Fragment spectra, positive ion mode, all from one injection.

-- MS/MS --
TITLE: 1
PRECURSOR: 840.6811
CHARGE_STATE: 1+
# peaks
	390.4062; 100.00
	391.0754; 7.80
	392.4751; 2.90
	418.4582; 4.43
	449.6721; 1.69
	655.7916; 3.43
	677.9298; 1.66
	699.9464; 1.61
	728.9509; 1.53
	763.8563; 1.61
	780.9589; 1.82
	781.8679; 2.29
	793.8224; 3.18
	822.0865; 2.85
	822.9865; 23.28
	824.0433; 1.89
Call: Composition C49H95NO7P+; not identified further. A better scan would help confirm this. RT = 67.2 min

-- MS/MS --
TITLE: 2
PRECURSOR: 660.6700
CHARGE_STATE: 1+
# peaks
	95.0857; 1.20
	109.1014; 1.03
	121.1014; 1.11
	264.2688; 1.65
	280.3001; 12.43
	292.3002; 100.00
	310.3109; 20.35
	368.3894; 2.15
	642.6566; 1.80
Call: Probably Cer 44:1;O2, C44H87NO3, as [M+H-H2O]+. Estimated probability 0.81. RT = 67.3 min.
Fragment ions: 310.3109 = C20H40NO+; 292.3002 = C20H38N+; 280.3001 = C19H38N+

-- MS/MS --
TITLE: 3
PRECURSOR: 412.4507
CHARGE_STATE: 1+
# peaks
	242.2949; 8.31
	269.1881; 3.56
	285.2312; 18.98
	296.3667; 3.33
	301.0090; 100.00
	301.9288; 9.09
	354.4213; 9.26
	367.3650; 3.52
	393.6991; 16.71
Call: Composition C27H58NO+; not identified further. A better scan would help confirm this. Some main peaks are unassigned, so the spectrum may be mixed. RT = 67.0 min

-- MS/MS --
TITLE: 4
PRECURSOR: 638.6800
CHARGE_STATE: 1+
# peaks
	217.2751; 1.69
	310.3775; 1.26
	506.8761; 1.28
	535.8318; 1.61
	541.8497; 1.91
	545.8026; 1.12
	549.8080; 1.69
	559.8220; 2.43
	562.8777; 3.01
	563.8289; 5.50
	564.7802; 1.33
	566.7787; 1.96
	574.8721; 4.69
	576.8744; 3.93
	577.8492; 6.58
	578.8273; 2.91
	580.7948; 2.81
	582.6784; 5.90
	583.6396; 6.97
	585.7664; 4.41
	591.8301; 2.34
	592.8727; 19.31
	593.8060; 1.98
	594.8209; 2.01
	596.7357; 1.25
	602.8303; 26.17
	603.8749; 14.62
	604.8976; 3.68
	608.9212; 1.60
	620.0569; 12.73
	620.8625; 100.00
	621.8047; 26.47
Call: Best ion formula, uncertain: C42H88NO2+. A better scan would help confirm this. RT = 67.2 min

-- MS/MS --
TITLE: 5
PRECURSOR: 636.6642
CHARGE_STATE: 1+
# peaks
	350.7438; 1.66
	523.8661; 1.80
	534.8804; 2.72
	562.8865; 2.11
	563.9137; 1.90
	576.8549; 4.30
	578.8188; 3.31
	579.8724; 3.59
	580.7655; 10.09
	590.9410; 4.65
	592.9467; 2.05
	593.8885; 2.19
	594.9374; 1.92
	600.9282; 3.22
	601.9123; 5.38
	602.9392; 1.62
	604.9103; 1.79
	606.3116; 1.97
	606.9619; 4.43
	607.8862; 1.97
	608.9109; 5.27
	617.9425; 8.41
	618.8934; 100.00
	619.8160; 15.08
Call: Composition C42H86NO2+; not identified further. A better scan would help confirm this. RT = 67.1 min

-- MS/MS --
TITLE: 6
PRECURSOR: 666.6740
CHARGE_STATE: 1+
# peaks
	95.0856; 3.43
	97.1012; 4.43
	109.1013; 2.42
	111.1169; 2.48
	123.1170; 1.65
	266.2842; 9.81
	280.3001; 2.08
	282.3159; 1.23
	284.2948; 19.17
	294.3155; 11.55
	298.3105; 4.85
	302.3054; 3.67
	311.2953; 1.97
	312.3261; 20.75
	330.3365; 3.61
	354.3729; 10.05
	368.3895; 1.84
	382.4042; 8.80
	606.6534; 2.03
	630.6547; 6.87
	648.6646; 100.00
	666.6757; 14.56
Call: A weak lead: Cer 43:0;O2, C43H87NO3, [M+H]+. Estimated probability 0.52. RT = 67.2 min.
Fragment ions: 666.6757 = C43H88NO3+ precursor; 648.6646 = C43H86NO2+ loss of H2O; 630.6547 = C43H84NO+ loss of 2 H2O; 382.4042 = C25H52NO+; 354.3729 = C23H48NO+; 312.3261 = C20H42NO+; 298.3105 = C19H40NO+; 294.3155 = C20H40N+; 284.2948 = C18H38NO+; 266.2842 = C18H36N+; 97.1012 = C7H13+

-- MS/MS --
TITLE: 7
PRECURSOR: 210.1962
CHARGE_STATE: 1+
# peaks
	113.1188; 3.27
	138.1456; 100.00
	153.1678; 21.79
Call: Composition C12H24N3+; not identified further. A better scan would help confirm this. Some main peaks are unassigned, so the spectrum may be mixed. RT = 67.2 min

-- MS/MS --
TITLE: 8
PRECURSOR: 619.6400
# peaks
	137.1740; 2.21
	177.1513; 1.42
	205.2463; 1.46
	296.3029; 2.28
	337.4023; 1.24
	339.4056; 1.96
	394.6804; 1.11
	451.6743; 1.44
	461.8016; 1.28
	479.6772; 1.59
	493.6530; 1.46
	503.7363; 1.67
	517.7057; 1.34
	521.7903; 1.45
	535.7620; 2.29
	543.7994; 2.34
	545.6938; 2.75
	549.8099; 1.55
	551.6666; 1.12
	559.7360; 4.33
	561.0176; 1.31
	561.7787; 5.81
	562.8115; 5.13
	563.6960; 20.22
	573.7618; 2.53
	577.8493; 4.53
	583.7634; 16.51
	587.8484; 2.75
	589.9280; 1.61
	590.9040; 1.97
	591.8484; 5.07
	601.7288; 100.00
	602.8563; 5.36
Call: Composition C42H83O2+; not identified further. A better scan would help confirm this. RT = 67.0 min

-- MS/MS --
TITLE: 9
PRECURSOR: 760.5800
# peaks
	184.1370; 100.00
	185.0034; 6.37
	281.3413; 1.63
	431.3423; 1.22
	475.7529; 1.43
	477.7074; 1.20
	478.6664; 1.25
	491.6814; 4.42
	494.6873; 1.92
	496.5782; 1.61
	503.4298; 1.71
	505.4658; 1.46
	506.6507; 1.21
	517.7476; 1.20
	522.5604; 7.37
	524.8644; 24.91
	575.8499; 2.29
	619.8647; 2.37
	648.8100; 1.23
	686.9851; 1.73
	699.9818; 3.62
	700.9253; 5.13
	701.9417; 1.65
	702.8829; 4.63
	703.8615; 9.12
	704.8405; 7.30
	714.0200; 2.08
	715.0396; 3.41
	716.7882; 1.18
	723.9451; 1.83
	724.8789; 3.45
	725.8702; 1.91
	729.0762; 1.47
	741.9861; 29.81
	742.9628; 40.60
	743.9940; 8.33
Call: Best ion formula, uncertain: C42H83NO8P+. A better scan would help confirm this. Estimated probability 0.89. RT = 67.3 min.
Fragment ions: 522.5604 = C35H72NO+

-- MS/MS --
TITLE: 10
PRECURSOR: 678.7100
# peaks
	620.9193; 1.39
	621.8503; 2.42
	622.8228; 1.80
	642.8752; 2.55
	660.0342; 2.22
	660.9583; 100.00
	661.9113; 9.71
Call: Likely inorganic or metal-containing ion. Estimated probability 0.80. RT = 66.9 min

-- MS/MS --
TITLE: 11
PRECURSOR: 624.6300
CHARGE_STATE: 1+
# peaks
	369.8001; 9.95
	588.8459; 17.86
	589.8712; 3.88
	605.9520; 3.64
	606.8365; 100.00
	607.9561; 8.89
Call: Composition C40H82NO3+; not identified further. A better scan would help confirm this. RT = 67.3 min

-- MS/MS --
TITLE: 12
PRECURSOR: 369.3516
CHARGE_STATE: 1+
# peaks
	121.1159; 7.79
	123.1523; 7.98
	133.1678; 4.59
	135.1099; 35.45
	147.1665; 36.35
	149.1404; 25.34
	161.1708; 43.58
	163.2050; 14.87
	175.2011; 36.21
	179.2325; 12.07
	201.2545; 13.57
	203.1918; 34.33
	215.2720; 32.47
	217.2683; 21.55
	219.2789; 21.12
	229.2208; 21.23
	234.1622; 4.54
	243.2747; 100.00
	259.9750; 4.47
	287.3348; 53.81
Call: Composition C27H45+; not identified further. A better scan would help confirm this. Some main peaks are unassigned, so the spectrum may be mixed. RT = 67.0 min

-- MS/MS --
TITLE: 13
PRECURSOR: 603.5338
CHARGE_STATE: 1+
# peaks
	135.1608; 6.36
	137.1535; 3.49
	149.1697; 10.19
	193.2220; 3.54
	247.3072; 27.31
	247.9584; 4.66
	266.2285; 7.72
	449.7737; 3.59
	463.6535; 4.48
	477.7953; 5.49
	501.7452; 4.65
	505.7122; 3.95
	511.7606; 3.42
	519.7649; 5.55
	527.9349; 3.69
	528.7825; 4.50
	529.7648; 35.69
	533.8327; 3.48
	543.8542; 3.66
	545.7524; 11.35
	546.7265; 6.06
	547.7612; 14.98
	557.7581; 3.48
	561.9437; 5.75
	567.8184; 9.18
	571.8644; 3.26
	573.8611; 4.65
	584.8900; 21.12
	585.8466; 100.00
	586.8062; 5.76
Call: Composition C39H71O4+; not identified further. A better scan would help confirm this. RT = 66.9 min

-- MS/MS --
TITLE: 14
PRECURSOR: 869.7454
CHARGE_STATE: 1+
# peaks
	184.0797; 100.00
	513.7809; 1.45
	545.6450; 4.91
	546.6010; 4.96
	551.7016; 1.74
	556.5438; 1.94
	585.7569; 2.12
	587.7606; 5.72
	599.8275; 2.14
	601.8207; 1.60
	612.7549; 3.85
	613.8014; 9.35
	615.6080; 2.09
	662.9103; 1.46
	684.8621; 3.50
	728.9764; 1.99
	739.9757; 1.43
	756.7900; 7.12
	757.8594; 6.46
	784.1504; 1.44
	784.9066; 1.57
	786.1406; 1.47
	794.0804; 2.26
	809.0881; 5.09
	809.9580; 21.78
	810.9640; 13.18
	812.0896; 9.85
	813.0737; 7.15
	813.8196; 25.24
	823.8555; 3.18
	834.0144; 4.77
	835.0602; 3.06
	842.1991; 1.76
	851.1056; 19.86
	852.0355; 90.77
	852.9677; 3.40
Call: Best ion formula, uncertain: C51H102N2O6P+. A better scan would help confirm this. Some main peaks are unassigned, so the spectrum may be mixed. RT = 67.1 min

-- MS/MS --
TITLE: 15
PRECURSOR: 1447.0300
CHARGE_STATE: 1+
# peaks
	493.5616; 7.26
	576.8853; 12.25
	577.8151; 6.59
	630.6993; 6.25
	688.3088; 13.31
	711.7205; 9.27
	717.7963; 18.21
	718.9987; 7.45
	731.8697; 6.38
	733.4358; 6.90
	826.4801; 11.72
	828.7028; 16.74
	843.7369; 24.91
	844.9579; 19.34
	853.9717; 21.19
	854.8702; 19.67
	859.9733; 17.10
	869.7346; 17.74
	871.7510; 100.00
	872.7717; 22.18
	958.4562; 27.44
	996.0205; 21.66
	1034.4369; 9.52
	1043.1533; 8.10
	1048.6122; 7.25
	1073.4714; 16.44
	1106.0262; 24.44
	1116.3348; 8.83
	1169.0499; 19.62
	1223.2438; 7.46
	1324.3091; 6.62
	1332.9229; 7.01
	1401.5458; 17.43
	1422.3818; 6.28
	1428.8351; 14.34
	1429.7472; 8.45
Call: Best ion formula, uncertain: C79H150NO17P2+. Another ion of the same compound would help confirm this. Some main peaks are unassigned, so the spectrum may be mixed. RT = 67.2 min

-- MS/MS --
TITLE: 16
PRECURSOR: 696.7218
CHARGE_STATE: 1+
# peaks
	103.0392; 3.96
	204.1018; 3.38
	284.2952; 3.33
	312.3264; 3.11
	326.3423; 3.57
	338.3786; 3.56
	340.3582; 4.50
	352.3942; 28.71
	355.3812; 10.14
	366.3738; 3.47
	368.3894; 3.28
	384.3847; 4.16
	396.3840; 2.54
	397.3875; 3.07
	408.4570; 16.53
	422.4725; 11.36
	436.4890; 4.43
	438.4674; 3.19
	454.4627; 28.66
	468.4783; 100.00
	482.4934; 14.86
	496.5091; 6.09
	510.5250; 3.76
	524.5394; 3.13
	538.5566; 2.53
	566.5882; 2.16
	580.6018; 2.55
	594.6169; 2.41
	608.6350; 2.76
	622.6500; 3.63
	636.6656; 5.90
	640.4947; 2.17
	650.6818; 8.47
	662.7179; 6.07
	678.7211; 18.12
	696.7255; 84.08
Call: Tentative formulas, best first: C45H94NO3+ (score 0.41, explains 94%). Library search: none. RT = 67.2 min

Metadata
Source: Homo sapiens
MS platform: LTQ Orbitrap Velos
Study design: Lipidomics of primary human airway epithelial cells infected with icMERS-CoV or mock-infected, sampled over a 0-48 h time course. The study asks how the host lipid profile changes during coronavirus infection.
Run details: material: primary human airway epithelial cells; method: lipidomics LC-MS/MS positive mode, HSS T3 column, LTQ Orbitrap Velos; treatment: icMERS-CoV infection; time: 48 h
Data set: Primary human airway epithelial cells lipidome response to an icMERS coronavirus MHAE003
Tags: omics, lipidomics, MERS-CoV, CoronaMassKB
